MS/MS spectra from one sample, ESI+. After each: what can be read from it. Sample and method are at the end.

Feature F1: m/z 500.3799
57.0342 94 C3H5O+
59.0499 999 C3H7O+
99.0807 46 C6H11O+
115.0757 65 C6H11O2+
117.0910 634 C6H13O2+
175.1325 234 C9H19O3+
187.9370 34
233.1762 63
337.0940 61
337.1320 50
Which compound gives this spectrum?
[M+NH4]+ of C24H50O9, probably PPG (8), CC(O)COC(C)COC(C)COC(C)COC(C)COC(C)COC(C)COC(C)CO. Class: Organooxygen compounds. Estimated probability 0.72. Eluted at 6.7 min.
Ranked candidates for C24H50O9 [M+NH4]+: PPG (8), CC(O)COC(C)COC(C)COC(C)COC(C)COC(C)COC(C)COC(C)CO (72%); CC(O)COC(C)COC(C)COC(C)COCC(C)OCC(C)OCC(C)OCC(C)O (6%); none of these (22%)

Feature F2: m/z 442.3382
57.0342 50 C3H5O+
59.0499 999 C3H7O+
101.0960 47 C6H13O+
115.0756 33
117.0912 681 C6H13O2+
175.1328 280 C9H19O3+
233.1748 66 C12H25O4+
251.1859 41 C12H27O5+
386.2394 31
425.3084 47
Annotation?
[M+NH4]+ of C21H44O8, probably PPG (7), CC(O)COC(C)COC(C)COC(C)COC(C)COC(C)COC(C)CO. Class: Organooxygen compounds. Estimated probability 0.86. Eluted at 6.2 min.
Ranked candidates for C21H44O8 [M+NH4]+: PPG (7), CC(O)COC(C)COC(C)COC(C)COC(C)COC(C)COC(C)CO (86%); CC(O)COCC(C)OCC(C)OCC(C)OCC(C)OCC(C)OCC(C)O (3%); none of these (11%)

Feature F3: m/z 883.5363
519.2388 21
545.2194 58 C33H29N4O4+
547.2333 810 C33H31N4O4+
579.2601 102 C34H35N4O5+
605.2390 190 C35H33N4O6+
606.2467 218 C35H34N4O6+•
607.2542 999 C35H35N4O6+
608.2589 28
855.5406 130 C54H71N4O5+ (loss of CO)
883.5339 552 C55H71N4O6+ (precursor)
Identity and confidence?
Best ion formula, uncertain: C55H71N4O6+. Class: Tetrapyrroles and derivatives. Estimated probability 0.67. Eluted at 7.8 min.
Ranked candidates for C55H70N4O6 [M+H]+: C=Cc1c(C)c2cc3nc(c4c5[nH]c(cc6nc(cc1[nH]2)C(C=O)=C6CC)c(C)c5C(=O)C4C(=O)OC)C(CCC(=O)OCC=C(C)CCCC(C)CCCC(C)CCC=C(C)C)C3C (in silico) (8%); C=CC1=C(C)C2=NC1=CC1=NC(=C(CC)C1=CO)C=C1N=C3C(=C1C)C(=O)C(C(=O)OC)C3=C1NC(=C2)C(C)C1CCC(=O)OCC=C(C)CCCC(C)CCCC1(C)CCC1C(C)C (6%); C=CC1=C(C)C2=NC1=CC1=NC(=CC3=NC4=C(C5=NC(=C2)C(C)C5CCC(=O)OCC=C(C)CCCC(C)CCCC(C)CCC=C(C)C)C(O)(C(=O)OC)C(=O)C4=C3C)C(CC)=C1C (in silico) (4%); none of these (82%)

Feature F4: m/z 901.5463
545.2172 134 C33H29N4O4+
547.2355 44 C33H31N4O4+
563.2281 552 C33H31N4O5+
573.2096 45
591.2219 89 C34H31N4O6+
595.2573 32
605.2387 204 C35H33N4O6+
622.2402 186 C35H34N4O7+•
623.2491 999 C35H35N4O7+
901.5458 120 C55H73N4O7+ (precursor)
Which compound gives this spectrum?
[M+H]+ of C55H72N4O7; a weak lead is C=CC1=C(C)C2=NC1=CC1=NC(=C(CC)C1=CO)C=c1[nH]c3c(c1C)C(=O)C(O)(C(=O)OC)C=3C1=NC(=C2)C(C)C1CCC(=O)OCC=C(C)CCCC(C)CCCC(C)CCCC(C)C or something close to it. Estimated probability 0.51. Eluted at 7.8 min.
Ranked candidates for C55H72N4O7 [M+H]+: C=CC1=C(C)C2=NC1=CC1=NC(=C(CC)C1=CO)C=c1[nH]c3c(c1C)C(=O)C(O)(C(=O)OC)C=3C1=NC(=C2)C(C)C1CCC(=O)OCC=C(C)CCCC(C)CCCC(C)CCCC(C)C (51%); none of these (49%)

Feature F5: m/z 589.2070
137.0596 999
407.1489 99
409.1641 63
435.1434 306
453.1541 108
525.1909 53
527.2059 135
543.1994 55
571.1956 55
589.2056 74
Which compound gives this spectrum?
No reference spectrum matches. Tentative formulas, best first: C33H33O10+, score 0.86. Under C33H33O10+: main product ions: 571.1956 C33H31O9+, 543.1994 C32H31O8+, 527.2059 C32H31O7+, 525.1909 C32H29O7+, 453.1541 C25H25O8+, 435.1434 C25H23O7+, 409.1641 C24H25O6+, 407.1489 C24H23O6+, 137.0596 C8H9O2+. Eluted at 7.3 min.

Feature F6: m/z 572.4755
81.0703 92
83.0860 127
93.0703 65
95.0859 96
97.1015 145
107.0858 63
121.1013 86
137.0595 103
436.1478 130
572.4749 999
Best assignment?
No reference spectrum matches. No formula scored well. Small ions: 121.1013 C9H13+, 107.0858 C8H11+, 97.1015 C7H13+, 95.0859 C7H11+, 93.0703 C7H9+, 83.0860 C6H11+, 81.0703 C6H9+. Eluted at 7.3 min.

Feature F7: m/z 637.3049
57.0706 67 C4H9+
83.0497 24
147.1169 30
239.0471 34
337.0234 160
393.0859 211 C24H13N2O4+
469.1180 80
525.1798 508 C29H25N4O6+
581.2424 999 C33H33N4O6+ (loss of C4H8)
637.3052 255 C37H41N4O6+ (precursor)
Which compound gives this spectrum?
Ion C37H41N4O6+, likely [M+H]+ of C37H40N4O6; structure open. This scan alone may not settle the call. Estimated probability 0.73. Eluted at 8.2 min.
Ranked candidates for C37H40N4O6 [M+H]+: C=Cc1c(C)c2cc3nc(c(CC(=O)OC)c4nc(cc5[nH]c(cc1[nH]2)c(C)c5CC)C(C)=C4C(=O)OC)C(=CCC(=O)OC)C3C (19%); none of these (81%)

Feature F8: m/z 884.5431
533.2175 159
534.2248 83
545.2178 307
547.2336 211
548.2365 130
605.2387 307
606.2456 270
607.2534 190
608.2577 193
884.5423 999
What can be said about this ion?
Best ion formula, uncertain: C55H71N4O6+. The selected precursor is its M+1 isotope peak. Estimated probability 0.62. Eluted at 7.8 min.

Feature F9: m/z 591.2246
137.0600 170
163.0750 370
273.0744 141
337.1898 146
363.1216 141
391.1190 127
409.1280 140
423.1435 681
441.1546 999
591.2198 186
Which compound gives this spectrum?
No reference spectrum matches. No formula scored well. Eluted at 6.8 min.

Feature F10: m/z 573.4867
81.0704 107 C6H9+
83.0861 89 C6H11+
95.0859 149 C7H11+
97.1015 83 C7H13+
137.0596 227 C8H9O2+
271.0598 82
407.1114 84
423.1048 84
437.1146 83
573.4859 999 C37H65O4+ (precursor)
What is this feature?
Best ion formula, uncertain: C37H65O4+. Eluted at 7.3 min.

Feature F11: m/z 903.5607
503.2426 208
537.2501 424 C32H33N4O4+
538.2570 391
565.2425 489 C33H33N4O5+
581.2752 201 C34H37N4O5+
607.2541 337 C35H35N4O6+
624.2533 235
625.2636 999 C35H37N4O7+
885.5488 137 C55H73N4O6+ (loss of H2O)
903.5600 424 C55H75N4O7+ (precursor)
What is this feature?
[M+H]+ of C55H74N4O7; a weak lead is C=Cc1c(C)c2cc3nc(c4c5nc(cc6[nH]c(cc1[nH]2)c(C)c6CC)C(C)=C5C(=O)OC4(O)C(=O)OC)C(CCC(=O)OCC=C(C)CCCC(C)CCCC(C)CCCC(C)C)C3C or something close to it. Class: Tetrapyrroles and derivatives. Estimated probability 0.62. Eluted at 8.1 min.
Ranked candidates for C55H74N4O7 [M+H]+: C=Cc1c(C)c2cc3nc(c4c5nc(cc6[nH]c(cc1[nH]2)c(C)c6CC)C(C)=C5C(=O)OC4(O)C(=O)OC)C(CCC(=O)OCC=C(C)CCCC(C)CCCC(C)CCCC(C)C)C3C (62%); none of these (38%)

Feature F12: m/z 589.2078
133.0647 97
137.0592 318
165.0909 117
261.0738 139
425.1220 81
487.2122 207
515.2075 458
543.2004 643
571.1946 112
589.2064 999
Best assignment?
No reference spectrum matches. No formula scored well. Precursor loses C2H2O3 to 515.2075. Eluted at 6.9 min.

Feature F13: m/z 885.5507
519.2369 19
534.2203 17
546.2245 27
547.2335 949 C33H31N4O4+
575.2301 21
579.2593 118 C34H35N4O5+
606.2460 258 C35H34N4O6+•
607.2545 999 C35H35N4O6+
857.5565 54 C54H73N4O5+ (loss of CO)
885.5502 153 C55H73N4O6+ (precursor)
Identity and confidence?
[M+H]+ of C55H72N4O6; a weak lead is Pheophytin-b, C=Cc1c(C)c2cc3nc(c4c5[nH]c(cc6nc(cc1[nH]2)C(C=O)=C6CC)c(C)c5C(=O)C4C(=O)OC)C(CCC(=O)OCC=C(C)CCCC(C)CCCC(C)CCCC(C)C)C3C or something close to it. Class: Tetrapyrroles and derivatives. Estimated probability 0.67. Eluted at 7.8 min.
Ranked candidates for C55H72N4O6 [M+H]+: Pheophytin-b, C=Cc1c(C)c2cc3nc(c4c5[nH]c(cc6nc(cc1[nH]2)C(C=O)=C6CC)c(C)c5C(=O)C4C(=O)OC)C(CCC(=O)OCC=C(C)CCCC(C)CCCC(C)CCCC(C)C)C3C (67%); none of these (33%)

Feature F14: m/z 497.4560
57.0706 328 C4H9+
69.0705 173 C5H9+
71.0861 331 C5H11+
83.0860 218 C6H11+
85.1016 213 C6H13+
95.0859 147 C7H11+
97.1015 190 C7H13+
405.4081 128 C28H53O+ (loss of C3H8O3)
479.4451 147 C31H59O3+ (loss of H2O)
497.4559 999 C31H61O4+ (precursor)
Which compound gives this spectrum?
The ion is C31H61O4+. Estimated probability 0.98. Eluted at 8.1 min.

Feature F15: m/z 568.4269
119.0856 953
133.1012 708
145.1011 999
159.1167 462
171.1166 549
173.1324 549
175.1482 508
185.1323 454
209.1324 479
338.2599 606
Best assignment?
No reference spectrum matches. Tentative formulas, best first: C38H54N3O+, score 0.10. Small ions: 173.1324 C13H17+, 171.1166 C13H15+, 159.1167 C12H15+, 145.1011 C11H13+, 133.1012 C10H13+, 119.0856 C9H11+. Eluted at 7.9 min.

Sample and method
Organism or sample type: Encephalartos altensteinii
Instrument: Orbitrap Fusion
Material: stem
Setting: botanical garden, adult live plants
Dataset: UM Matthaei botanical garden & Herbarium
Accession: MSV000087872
